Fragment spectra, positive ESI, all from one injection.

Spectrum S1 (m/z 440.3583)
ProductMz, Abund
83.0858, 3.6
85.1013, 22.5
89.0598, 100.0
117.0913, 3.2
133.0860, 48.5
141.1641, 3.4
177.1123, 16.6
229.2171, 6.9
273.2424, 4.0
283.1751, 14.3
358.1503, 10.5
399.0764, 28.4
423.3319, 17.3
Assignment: [M+NH4]+ of C22H46O7; a weak lead is CCCCCCCCCCOCCOCCOCCOCCOCCOCCO or something close to it. Likely class: Organooxygen compounds. Estimated probability 0.53. Eluted at 10.4 min.
Structure candidates for C22H46O7 [M+NH4]+, most likely first: CCCCCCCCCCOCCOCCOCCOCCOCCOCCO: 0.53; something else: 0.47
Fragment ions: 423.3319: C22H47O7+ loss of NH3; 283.1751: C12H27O7+ loss of C10H23N; 229.2171: C14H29O2+; 177.1123: C8H17O4+; 133.0860: C6H13O3+; 89.0598: C4H9O2+; 85.1013: C6H13+

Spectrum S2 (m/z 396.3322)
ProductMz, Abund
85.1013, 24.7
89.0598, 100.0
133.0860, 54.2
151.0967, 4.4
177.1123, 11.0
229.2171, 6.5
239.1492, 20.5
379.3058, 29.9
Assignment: [M+NH4]+ of C20H42O6; a weak lead is 2-[2-[2-[2-(2-decoxyethoxy)ethoxy]ethoxy]ethoxy]ethanol, CCCCCCCCCCOCCOCCOCCOCCOCCO or something close to it. Estimated probability 0.51. Eluted at 10.4 min.
Structure candidates for C20H42O6 [M+NH4]+, most likely first: 2-[2-[2-[2-(2-decoxyethoxy)ethoxy]ethoxy]ethoxy]ethanol, CCCCCCCCCCOCCOCCOCCOCCOCCO: 0.51; CCCCC(C)CCCCOCCOCCOCCOCCOCCO: 0.06; CCCCCCC(C)CCOCCOCCOCCOCCOCCO: 0.05; CC(C)CCCCCCCOCCOCCOCCOCCOCCO: 0.04; CCCCCC(C)CCCOCCOCCOCCOCCOCCO: 0.04; something else: 0.30
Fragment ions: 379.3058: C20H43O6+ loss of NH3; 239.1492: C10H23O6+ loss of C10H23N; 177.1123: C8H17O4+; 151.0967: C6H15O4+; 133.0860: C6H13O3+; 89.0598: C4H9O2+; 85.1013: C6H13+

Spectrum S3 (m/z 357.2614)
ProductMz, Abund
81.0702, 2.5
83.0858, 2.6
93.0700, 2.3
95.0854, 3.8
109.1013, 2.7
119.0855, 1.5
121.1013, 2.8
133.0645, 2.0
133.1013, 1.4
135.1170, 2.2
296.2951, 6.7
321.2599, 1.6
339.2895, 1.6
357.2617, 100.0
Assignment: Likely formula C18H38O5 ([M+Na]+, ion C18H38NaO5+). Likely class: Organooxygen compounds. Another ion of the same compound would help confirm this. Estimated probability 0.87. Eluted at 10.4 min.
Fragment ions: 357.2617: C18H38NaO5+ (precursor); 135.1170: C10H15+; 133.1013: C10H13+; 121.1013: C9H13+; 119.0855: C9H11+; 109.1013: C8H13+; 95.0854: C7H11+; 93.0700: C7H9+; 83.0858: C6H11+; 81.0702: C6H9+

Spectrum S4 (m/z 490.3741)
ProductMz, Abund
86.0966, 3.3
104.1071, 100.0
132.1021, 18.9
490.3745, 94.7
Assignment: Likely LDGCC 16:0, CCCCCCCCCCCCCCCC(=O)OCC(O)COC(OCC[N+](C)(C)C)C(=O)[O-] or a close isomer (C26H51NO7, [M+H]+). Estimated probability 0.84. Eluted at 10.4 min.
Structure candidates for C26H51NO7 [M+H]+, most likely first: LDGCC 16:0, CCCCCCCCCCCCCCCC(=O)OCC(O)COC(OCC[N+](C)(C)C)C(=O)[O-]: 0.84; something else: 0.16
Fragment ions: 490.3745: C26H52NO7+ (precursor); 132.1021: C6H14NO2+; 104.1071: C5H14NO+

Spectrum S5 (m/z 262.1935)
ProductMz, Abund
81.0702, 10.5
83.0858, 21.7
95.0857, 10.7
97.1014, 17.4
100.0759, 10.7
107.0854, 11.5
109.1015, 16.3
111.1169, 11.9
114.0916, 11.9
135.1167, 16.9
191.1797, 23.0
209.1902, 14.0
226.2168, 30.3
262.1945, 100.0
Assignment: Mass differences fit HCl to 226.2168. By mass alone: 114.0916 C6H12NO+, 111.1169 C8H15+, 109.1015 C8H13+, 100.0759 C5H10NO+, 97.1014 C7H13+, 95.0857 C7H11+, 83.0858 C6H11+, 81.0702 C6H9+. No formula scored well. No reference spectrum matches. Eluted at 10.4 min.

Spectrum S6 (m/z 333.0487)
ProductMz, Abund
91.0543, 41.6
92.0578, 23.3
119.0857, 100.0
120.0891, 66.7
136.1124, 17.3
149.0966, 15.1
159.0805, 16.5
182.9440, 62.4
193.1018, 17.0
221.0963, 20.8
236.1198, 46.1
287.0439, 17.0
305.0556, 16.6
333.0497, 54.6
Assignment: Best ion formula, uncertain: C17H18BrO2+. Estimated probability 0.54. Eluted at 10.4 min.
Structure candidates for C17H17BrO2 [M+H]+, most likely first: 1-(3-bromophenyl)-2-(2,3,6-trimethylphenoxy)ethanone, Cc1ccc(C)c(OCC(=O)c2cccc(Br)c2)c1C: 0.06; 1-(2-bromophenyl)-2-(2,3,6-trimethylphenoxy)ethanone, Cc1ccc(C)c(OCC(=O)c2ccccc2Br)c1C: 0.05; 1-(4-bromophenyl)-2-(2,3,6-trimethylphenoxy)ethanone, Cc1ccc(C)c(OCC(=O)c2ccc(Br)cc2)c1C: 0.05; 1-(3-bromophenyl)-2-(2,3,5-trimethylphenoxy)ethanone, Cc1cc(C)c(C)c(OCC(=O)c2cccc(Br)c2)c1: 0.04; 1-(3-bromophenyl)-2-(2,4,6-trimethylphenoxy)ethanone, Cc1cc(C)c(OCC(=O)c2cccc(Br)c2)c(C)c1: 0.03; something else: 0.77
Fragment ions: 333.0497: C17H18BrO2+ (precursor); 287.0439: C16H16Br+ loss of CH2O2; 236.1198: C17H16O+•; 221.0963: C16H13O+ loss of CH5BrO; 193.1018: C15H13+ loss of C2H5BrO2; 182.9440: C7H4BrO+ loss of C10H14O; 159.0805: C11H11O+ loss of C6H7BrO; 149.0966: C10H13O+ loss of C7H5BrO; 119.0857: C9H11+; 91.0543: C7H7+

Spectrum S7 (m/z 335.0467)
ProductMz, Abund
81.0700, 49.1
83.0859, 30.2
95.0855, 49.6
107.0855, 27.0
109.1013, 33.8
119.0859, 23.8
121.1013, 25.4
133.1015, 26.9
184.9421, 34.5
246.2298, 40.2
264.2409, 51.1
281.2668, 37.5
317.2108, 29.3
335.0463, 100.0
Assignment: By mass alone: 133.1015 C10H13+, 121.1013 C9H13+, 119.0859 C9H11+, 109.1013 C8H13+, 107.0855 C8H11+, 95.0855 C7H11+, 83.0859 C6H11+, 81.0700 C6H9+. No formula scored well. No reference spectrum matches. Eluted at 10.4 min.

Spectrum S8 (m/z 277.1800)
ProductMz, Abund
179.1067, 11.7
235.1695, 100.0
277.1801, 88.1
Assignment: Likely formula C17H24O3 ([M+H]+, ion C17H25O3+). Estimated probability 0.74. Eluted at 10.5 min.
Structure candidates for C17H24O3 [M+H]+, most likely first: (3,6-ditert-butyl-2-formylphenyl) acetate, CC(=O)Oc1c(C(C)(C)C)ccc(C(C)(C)C)c1C=O: 0.09; (2,6-ditert-butyl-4-formylphenyl) acetate, CC(=O)Oc1c(C(C)(C)C)cc(C=O)cc1C(C)(C)C: 0.04; CC(=O)OC=C1C=C(C(C)(C)C)C(=O)C(C(C)(C)C)=C1: 0.03; something else: 0.84
Fragment ions: 277.1801: C17H25O3+ (precursor); 235.1695: C15H23O2+ loss of C2H2O; 179.1067: C11H15O2+ loss of C6H10O

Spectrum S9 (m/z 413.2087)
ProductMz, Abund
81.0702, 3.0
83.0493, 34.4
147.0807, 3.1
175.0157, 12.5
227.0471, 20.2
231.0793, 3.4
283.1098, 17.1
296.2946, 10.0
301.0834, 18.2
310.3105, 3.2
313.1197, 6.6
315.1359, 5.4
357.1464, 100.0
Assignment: Best ion formula, uncertain: C21H34O6P+. Estimated probability 0.53. Eluted at 10.5 min.
Fragment ions: 357.1464: C17H26O6P+ loss of C4H8; 315.1359: C15H24O5P+ loss of C6H10O; 313.1197: C15H22O5P+ loss of C6H12O; 301.0834: C13H18O6P+ loss of C8H16; 283.1098: C14H20O4P+ loss of C7H14O2; 227.0471: C10H12O4P+ loss of C11H22O2; 175.0157: C6H8O4P+; 83.0493: C5H7O+

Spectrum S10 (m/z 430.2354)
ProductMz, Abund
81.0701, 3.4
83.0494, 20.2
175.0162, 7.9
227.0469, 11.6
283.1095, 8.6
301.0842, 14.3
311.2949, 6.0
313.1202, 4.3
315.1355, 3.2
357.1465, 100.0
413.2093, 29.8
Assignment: Best ion formula, uncertain: C21H37NO6P+. Estimated probability 0.55. Eluted at 10.5 min.
Fragment ions: 413.2093: C21H34O6P+ loss of NH3; 357.1465: C17H26O6P+ loss of C4H11N; 313.1202: C15H22O5P+ loss of C6H15NO; 301.0842: C13H18O6P+ loss of C8H19N; 283.1095: C14H20O4P+ loss of C7H17NO2; 227.0469: C10H12O4P+; 175.0162: C6H8O4P+; 83.0494: C5H7O+

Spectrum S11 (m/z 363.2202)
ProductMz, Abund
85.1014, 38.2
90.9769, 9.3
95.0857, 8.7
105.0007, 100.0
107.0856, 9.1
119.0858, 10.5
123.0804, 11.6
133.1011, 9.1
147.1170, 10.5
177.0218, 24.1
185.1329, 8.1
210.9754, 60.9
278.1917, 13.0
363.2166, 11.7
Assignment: Likely formula C18H34O5S ([M+H]+, ion C18H35O5S+). Likely class: Carboxylic acids and derivatives. A better scan would help confirm this. Estimated probability 0.90. Eluted at 10.5 min.
Structure candidates for C18H34O5S [M+H]+, most likely first: CCCCCCCCCCCCOC(=O)CCS(=O)CCC(=O)O (in silico): 0.11; something else: 0.89
Fragment ions: 363.2166: C18H35O5S+ (precursor); 185.1329: C14H17+ loss of C4H18O5S; 177.0218: C6H9O4S+ loss of C12H26O; 147.1170: C11H15+; 133.1011: C10H13+; 123.0804: C8H11O+; 119.0858: C9H11+; 107.0856: C8H11+; 105.0007: C3H5O2S+; 95.0857: C7H11+; 85.1014: C6H13+

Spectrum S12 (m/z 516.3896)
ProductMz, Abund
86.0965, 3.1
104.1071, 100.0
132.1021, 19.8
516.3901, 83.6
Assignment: [M+H]+ of C28H53NO7; a weak lead is LDGCC 18:1, CCCCCCCCC=CCCCCCCCC(=O)OCC(O)COC(OCC[N+](C)(C)C)C(=O)[O-] or something close to it. Estimated probability 0.63. Eluted at 10.5 min.
Structure candidates for C28H53NO7 [M+H]+, most likely first: LDGCC 18:1, CCCCCCCCC=CCCCCCCCC(=O)OCC(O)COC(OCC[N+](C)(C)C)C(=O)[O-]: 0.63; something else: 0.37
Fragment ions: 516.3901: C28H54NO7+ (precursor); 132.1021: C6H14NO2+; 104.1071: C5H14NO+

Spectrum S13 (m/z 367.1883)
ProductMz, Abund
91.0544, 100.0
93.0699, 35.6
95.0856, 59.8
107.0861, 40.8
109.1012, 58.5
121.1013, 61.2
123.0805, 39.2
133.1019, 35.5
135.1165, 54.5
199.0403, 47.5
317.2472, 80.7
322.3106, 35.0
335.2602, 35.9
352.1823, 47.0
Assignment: Likely formula C21H28O4 ([M+Na]+, ion C21H28NaO4+). Estimated probability 0.76. Eluted at 10.5 min.
Structure candidates for C21H28O4 [M+Na]+, most likely first: CC(C=CC1=C(C)CCCC1(C)C)=CC=C(C(=O)O)C(C)=CC(=O)O: 0.06; CC(C=CC1=C(C)CCCC1(C)C)=CC=CC(C)=C(C(=O)O)C(=O)O: 0.04; something else: 0.90
Fragment ions: 135.1165: C10H15+; 133.1019: C10H13+; 123.0805: C8H11O+; 121.1013: C9H13+; 109.1012: C8H13+; 107.0861: C8H11+; 95.0856: C7H11+; 93.0699: C7H9+; 91.0544: C7H7+

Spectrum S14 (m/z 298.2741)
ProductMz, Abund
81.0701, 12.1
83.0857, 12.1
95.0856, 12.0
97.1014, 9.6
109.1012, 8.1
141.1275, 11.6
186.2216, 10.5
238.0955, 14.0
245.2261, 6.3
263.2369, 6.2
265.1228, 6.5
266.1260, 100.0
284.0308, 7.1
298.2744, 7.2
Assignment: Composition C18H36NO2+; not identified further. Eluted at 10.5 min.

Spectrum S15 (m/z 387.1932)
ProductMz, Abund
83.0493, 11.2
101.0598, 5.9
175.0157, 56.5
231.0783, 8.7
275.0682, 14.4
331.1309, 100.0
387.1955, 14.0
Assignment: Best ion formula, uncertain: C21H27N2O5+. A better scan would help confirm this. Eluted at 10.6 min.

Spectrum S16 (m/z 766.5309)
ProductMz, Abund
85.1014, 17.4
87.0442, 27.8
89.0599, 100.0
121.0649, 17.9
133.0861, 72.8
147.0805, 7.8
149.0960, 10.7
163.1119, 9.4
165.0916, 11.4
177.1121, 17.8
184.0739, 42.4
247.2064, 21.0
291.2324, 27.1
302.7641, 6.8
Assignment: By mass alone: 165.0916 C10H13O2+, 163.1119 C11H15O+, 149.0960 C10H13O+, 133.0861 C6H13O3+, 121.0649 C8H9O+, 89.0599 C4H9O2+, 87.0442 C4H7O2+, 85.1014 C6H13+. No formula scored well. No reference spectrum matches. Eluted at 10.6 min.

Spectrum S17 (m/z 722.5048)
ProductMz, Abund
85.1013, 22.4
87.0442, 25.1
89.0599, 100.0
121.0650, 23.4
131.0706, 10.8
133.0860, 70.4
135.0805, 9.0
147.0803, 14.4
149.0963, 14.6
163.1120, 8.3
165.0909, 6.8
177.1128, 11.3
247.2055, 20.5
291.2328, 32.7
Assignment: [M+NH4]+ of C37H68O12; a weak lead is CCCCCCCCCc1ccc(OCCOCCOCCOCCOCCOCCOCCOCCOCCOCCOCCO)cc1 or something close to it. Likely class: Phenol ethers. Estimated probability 0.52. Eluted at 10.7 min.
Structure candidates for C37H68O12 [M+NH4]+, most likely first: CCCCCCCCCc1ccc(OCCOCCOCCOCCOCCOCCOCCOCCOCCOCCOCCO)cc1: 0.37; CCCCCCC(C)(C)c1ccc(OCCOCCOCCOCCOCCOCCOCCOCCOCCOCCOCCO)cc1: 0.11; CCC(C)CCC(CC)c1ccc(OCCOCCOCCOCCOCCOCCOCCOCCOCCOCCOCCO)cc1: 0.06; something else: 0.46
Fragment ions: 291.2328: C19H31O2+; 247.2055: C17H27O+; 177.1128: C8H17O4+; 165.0909: C10H13O2+; 163.1120: C11H15O+; 149.0963: C10H13O+; 147.0803: C10H11O+; 135.0805: C9H11O+; 133.0860: C6H13O3+; 131.0706: C6H11O3+; 121.0650: C8H9O+; 89.0599: C4H9O2+; 87.0442: C4H7O2+; 85.1013: C6H13+

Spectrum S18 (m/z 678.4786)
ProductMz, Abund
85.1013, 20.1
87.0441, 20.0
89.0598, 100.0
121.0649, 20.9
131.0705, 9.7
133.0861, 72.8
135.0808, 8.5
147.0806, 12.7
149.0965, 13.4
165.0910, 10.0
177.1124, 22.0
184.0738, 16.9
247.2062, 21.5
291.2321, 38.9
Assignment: [M+NH4]+ of C35H64O11; a weak lead is CCCCCCCCCc1ccc(OCCOCCOCCOCCOCCOCCOCCOCCOCCOCCO)cc1 or something close to it. Likely class: Phenol ethers. Estimated probability 0.52. Eluted at 10.7 min.
Structure candidates for C35H64O11 [M+NH4]+, most likely first: CCCCCCCCCc1ccc(OCCOCCOCCOCCOCCOCCOCCOCCOCCOCCO)cc1: 0.18; CCCCCCC(C)(C)c1ccc(OCCOCCOCCOCCOCCOCCOCCOCCOCCOCCO)cc1: 0.14; CC(C)CC(C)CC(C)c1ccc(OCCOCCOCCOCCOCCOCCOCCOCCOCCOCCO)cc1: 0.06; something else: 0.62
Fragment ions: 291.2321: C19H31O2+; 247.2062: C17H27O+; 184.0738: C9H12O4+•; 177.1124: C8H17O4+; 165.0910: C10H13O2+; 149.0965: C10H13O+; 147.0806: C10H11O+; 135.0808: C9H11O+; 133.0861: C6H13O3+; 131.0705: C6H11O3+; 121.0649: C8H9O+; 89.0598: C4H9O2+; 87.0441: C4H7O2+; 85.1013: C6H13+

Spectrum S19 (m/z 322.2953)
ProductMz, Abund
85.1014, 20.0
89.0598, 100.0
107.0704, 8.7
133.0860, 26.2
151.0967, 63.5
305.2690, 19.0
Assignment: [M+NH4]+ of C17H36O4; a weak lead is 2-[2-(2-undecoxyethoxy)ethoxy]ethanol, CCCCCCCCCCCOCCOCCOCCO or something close to it. Estimated probability 0.69. Eluted at 10.7 min.
Structure candidates for C17H36O4 [M+NH4]+, most likely first: 2-[2-(2-undecoxyethoxy)ethoxy]ethanol, CCCCCCCCCCCOCCOCCOCCO: 0.69; 2-[2-[2-(9-methyldecoxy)ethoxy]ethoxy]ethanol, CC(C)CCCCCCCCOCCOCCOCCO: 0.07; something else: 0.24
Fragment ions: 305.2690: C17H37O4+ loss of NH3; 151.0967: C6H15O4+ loss of C11H25N; 107.0704: C4H11O3+; 85.1014: C6H13+

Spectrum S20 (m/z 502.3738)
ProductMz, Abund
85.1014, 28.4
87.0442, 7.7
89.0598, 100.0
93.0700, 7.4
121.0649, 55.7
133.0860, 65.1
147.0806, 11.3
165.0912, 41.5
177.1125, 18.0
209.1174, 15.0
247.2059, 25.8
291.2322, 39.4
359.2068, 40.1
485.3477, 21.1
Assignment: [M+NH4]+ of C27H48O7; a weak lead is CCCCCCCCCc1ccc(OCCOCCOCCOCCOCCOCCO)cc1 or something close to it. Likely class: Benzene and substituted derivatives. Estimated probability 0.51. Eluted at 10.7 min.
Structure candidates for C27H48O7 [M+NH4]+, most likely first: CCCCCCC(C)(C)c1ccc(OCCOCCOCCOCCOCCOCCO)cc1: 0.21; CCCCCCCCCc1ccc(OCCOCCOCCOCCOCCOCCO)cc1: 0.14; something else: 0.65
Fragment ions: 485.3477: C27H49O7+ loss of NH3; 359.2068: C18H31O7+ loss of C9H21N; 247.2059: C17H27O+; 209.1174: C12H17O3+; 165.0912: C10H13O2+; 147.0806: C10H11O+; 121.0649: C8H9O+; 93.0700: C7H9+; 87.0442: C4H7O2+; 85.1014: C6H13+

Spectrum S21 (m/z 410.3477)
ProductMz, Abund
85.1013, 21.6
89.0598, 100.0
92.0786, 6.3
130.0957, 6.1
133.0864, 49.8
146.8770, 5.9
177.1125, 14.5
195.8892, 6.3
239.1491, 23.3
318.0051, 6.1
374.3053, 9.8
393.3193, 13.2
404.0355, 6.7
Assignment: [M+NH4]+ of C21H44O6; a weak lead is 2-[2-[2-[2-(2-undecoxyethoxy)ethoxy]ethoxy]ethoxy]ethanol, CCCCCCCCCCCOCCOCCOCCOCCOCCO or something close to it. Likely class: Organooxygen compounds. Estimated probability 0.64. Eluted at 10.7 min.
Structure candidates for C21H44O6 [M+NH4]+, most likely first: 2-[2-[2-[2-(2-undecoxyethoxy)ethoxy]ethoxy]ethoxy]ethanol, CCCCCCCCCCCOCCOCCOCCOCCOCCO: 0.64; CC(C)CCCCCCCCOCCOCCOCCOCCOCCO: 0.05; something else: 0.31
Fragment ions: 239.1491: C10H23O6+ loss of C11H25N; 85.1013: C6H13+

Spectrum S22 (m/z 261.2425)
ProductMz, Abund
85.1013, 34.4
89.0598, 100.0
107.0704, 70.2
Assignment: Likely 2-(2-undecoxyethoxy)ethanol, CCCCCCCCCCCOCCOCCO or a close isomer (C15H32O3, [M+H]+). Likely class: Organooxygen compounds. Estimated probability 0.72. Eluted at 10.7 min.
Structure candidates for C15H32O3 [M+H]+, most likely first: 2-(2-undecoxyethoxy)ethanol, CCCCCCCCCCCOCCOCCO: 0.72; something else: 0.28
Fragment ions: 107.0704: C4H11O3+ loss of C11H22; 85.1013: C6H13+ loss of C9H20O3

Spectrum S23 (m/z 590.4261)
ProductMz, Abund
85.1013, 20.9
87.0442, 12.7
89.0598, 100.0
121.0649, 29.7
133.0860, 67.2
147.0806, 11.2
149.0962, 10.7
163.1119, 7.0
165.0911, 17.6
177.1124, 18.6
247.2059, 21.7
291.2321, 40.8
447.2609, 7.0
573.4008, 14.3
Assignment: [M+NH4]+ of C31H56O9; a weak lead is CCCCCCCCCc1ccc(OCCOCCOCCOCCOCCOCCOCCOCCO)cc1 or something close to it. Estimated probability 0.52. Eluted at 10.7 min.
Structure candidates for C31H56O9 [M+NH4]+, most likely first: CCCCCCCCCc1ccc(OCCOCCOCCOCCOCCOCCOCCOCCO)cc1: 0.30; CCCCCCC(C)(C)c1ccc(OCCOCCOCCOCCOCCOCCOCCOCCO)cc1: 0.20; something else: 0.50
Fragment ions: 573.4008: C31H57O9+ loss of NH3; 447.2609: C22H39O9+ loss of C9H21N; 291.2321: C19H31O2+; 247.2059: C17H27O+; 165.0911: C10H13O2+; 163.1119: C11H15O+; 149.0962: C10H13O+; 147.0806: C10H11O+; 121.0649: C8H9O+; 87.0442: C4H7O2+; 85.1013: C6H13+

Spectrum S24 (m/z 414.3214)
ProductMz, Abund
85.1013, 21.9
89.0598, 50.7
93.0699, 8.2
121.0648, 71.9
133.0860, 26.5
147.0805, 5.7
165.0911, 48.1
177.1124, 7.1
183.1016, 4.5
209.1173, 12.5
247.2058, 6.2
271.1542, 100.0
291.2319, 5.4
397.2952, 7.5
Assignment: Likely formula C23H40O5 ([M+NH4]+, ion C23H44NO5+). Estimated probability 1.00. Eluted at 10.7 min.
Structure candidates for C23H40O5 [M+NH4]+, most likely first: CCCCCCC(C)(C)c1ccc(OCCOCCOCCOCCO)cc1: 0.30; something else: 0.70
Fragment ions: 397.2952: C23H41O5+ loss of NH3; 271.1542: C14H23O5+ loss of C9H21N; 209.1173: C12H17O3+; 183.1016: C10H15O3+; 165.0911: C10H13O2+; 147.0805: C10H11O+; 121.0648: C8H9O+; 93.0699: C7H9+; 85.1013: C6H13+

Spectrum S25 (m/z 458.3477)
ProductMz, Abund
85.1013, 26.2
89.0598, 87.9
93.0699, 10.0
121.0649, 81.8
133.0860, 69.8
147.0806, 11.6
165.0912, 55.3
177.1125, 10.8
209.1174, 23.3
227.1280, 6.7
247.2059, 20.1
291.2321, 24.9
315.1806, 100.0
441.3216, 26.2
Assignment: [M+NH4]+ of C25H44O6; a weak lead is CCCCCCCCCc1ccc(OCCOCCOCCOCCOCCO)cc1 or something close to it. Likely class: Benzene and substituted derivatives. Estimated probability 0.51. Eluted at 10.7 min.
Structure candidates for C25H44O6 [M+NH4]+, most likely first: CCCCCCC(C)(C)c1ccc(OCCOCCOCCOCCOCCO)cc1: 0.28; CCCCCCCCCc1ccc(OCCOCCOCCOCCOCCO)cc1: 0.14; something else: 0.58
Fragment ions: 441.3216: C25H45O6+ loss of NH3; 315.1806: C16H27O6+ loss of C9H21N; 247.2059: C17H27O+; 227.1280: C12H19O4+; 209.1174: C12H17O3+; 165.0912: C10H13O2+; 147.0806: C10H11O+; 121.0649: C8H9O+; 93.0699: C7H9+; 85.1013: C6H13+

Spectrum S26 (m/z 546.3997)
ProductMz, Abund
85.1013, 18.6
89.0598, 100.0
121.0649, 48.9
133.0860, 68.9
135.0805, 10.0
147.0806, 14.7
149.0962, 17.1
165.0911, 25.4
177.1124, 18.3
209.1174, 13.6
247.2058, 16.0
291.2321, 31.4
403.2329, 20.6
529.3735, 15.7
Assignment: [M+NH4]+ of C29H52O8; a weak lead is CCCCCCCCCc1ccc(OCCOCCOCCOCCOCCOCCOCCO)cc1 or something close to it. Likely class: Benzene and substituted derivatives. Estimated probability 0.52. Eluted at 10.7 min.
Structure candidates for C29H52O8 [M+NH4]+, most likely first: CCCCCCCCCc1ccc(OCCOCCOCCOCCOCCOCCOCCO)cc1: 0.22; CCCCCCC(C)(C)c1ccc(OCCOCCOCCOCCOCCOCCOCCO)cc1: 0.18; something else: 0.60
Fragment ions: 529.3735: C29H53O8+ loss of NH3; 403.2329: C20H35O8+ loss of C9H21N; 291.2321: C19H31O2+; 247.2058: C17H27O+; 209.1174: C12H17O3+; 165.0911: C10H13O2+; 149.0962: C10H13O+; 147.0806: C10H11O+; 135.0805: C9H11O+; 121.0649: C8H9O+; 85.1013: C6H13+

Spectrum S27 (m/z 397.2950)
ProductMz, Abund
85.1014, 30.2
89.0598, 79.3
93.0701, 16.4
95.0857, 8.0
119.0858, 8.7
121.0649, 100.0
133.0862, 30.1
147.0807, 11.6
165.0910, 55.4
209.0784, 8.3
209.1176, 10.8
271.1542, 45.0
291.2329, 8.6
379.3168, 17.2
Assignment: Likely formula C23H40O5 ([M+H]+, ion C23H41O5+). Estimated probability 0.84. Eluted at 10.8 min.
Structure candidates for C23H40O5 [M+H]+, most likely first: nonoxynol 4, CCCCCCCCCc1ccc(OCCOCCOCCOCCO)cc1: 0.22; something else: 0.78
Fragment ions: 291.2329: C19H31O2+ loss of C4H10O3; 271.1542: C14H23O5+ loss of C9H18; 209.1176: C12H17O3+ loss of C11H24O2; 165.0910: C10H13O2+; 147.0807: C10H11O+; 121.0649: C8H9O+; 119.0858: C9H11+; 95.0857: C7H11+; 93.0701: C7H9+; 85.1014: C6H13+

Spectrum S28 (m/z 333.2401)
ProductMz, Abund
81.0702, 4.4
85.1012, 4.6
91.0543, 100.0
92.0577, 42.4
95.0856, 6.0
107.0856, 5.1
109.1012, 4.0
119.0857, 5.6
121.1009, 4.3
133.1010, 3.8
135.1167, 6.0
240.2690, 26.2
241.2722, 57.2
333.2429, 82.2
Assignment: Tentatively the lipid FA 19:2;O (C19H34O3, [M+Na]+). Eluted at 10.8 min.

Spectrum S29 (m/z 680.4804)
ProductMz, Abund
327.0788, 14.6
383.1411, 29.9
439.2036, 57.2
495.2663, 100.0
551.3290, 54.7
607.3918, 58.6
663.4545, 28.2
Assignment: Likely Tris(2,4-di-tert-butylphenyl)phosphate, CC(C)(C)c1ccc(OP(=O)(Oc2ccc(C(C)(C)C)cc2C(C)(C)C)Oc2ccc(C(C)(C)C)cc2C(C)(C)C)c(C(C)(C)C)c1 (C42H63O4P, [M+NH4]+). Estimated probability 0.84. Eluted at 10.8 min.
Structure candidates for C42H63O4P [M+NH4]+, most likely first: Tris(2,4-di-tert-butylphenyl)phosphate, CC(C)(C)c1ccc(OP(=O)(Oc2ccc(C(C)(C)C)cc2C(C)(C)C)Oc2ccc(C(C)(C)C)cc2C(C)(C)C)c(C(C)(C)C)c1: 0.84; something else: 0.16
Fragment ions: 663.4545: C42H64O4P+ loss of NH3; 607.3918: C38H56O4P+ loss of C4H11N; 551.3290: C34H48O4P+ loss of C8H19N; 495.2663: C30H40O4P+ loss of C12H27N; 439.2036: C26H32O4P+; 383.1411: C22H24O4P+; 327.0788: C18H16O4P+

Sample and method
Source given for the study: environmental samples
MS platform: Q Exactive
Study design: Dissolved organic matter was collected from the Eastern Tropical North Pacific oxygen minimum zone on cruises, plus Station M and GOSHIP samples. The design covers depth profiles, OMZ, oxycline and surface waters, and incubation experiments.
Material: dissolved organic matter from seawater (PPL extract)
Extract: solid phase extraction (PPL), methanol
Method: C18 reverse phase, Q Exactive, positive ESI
Data set: Lab ETNP 2017 and 2018
Accession: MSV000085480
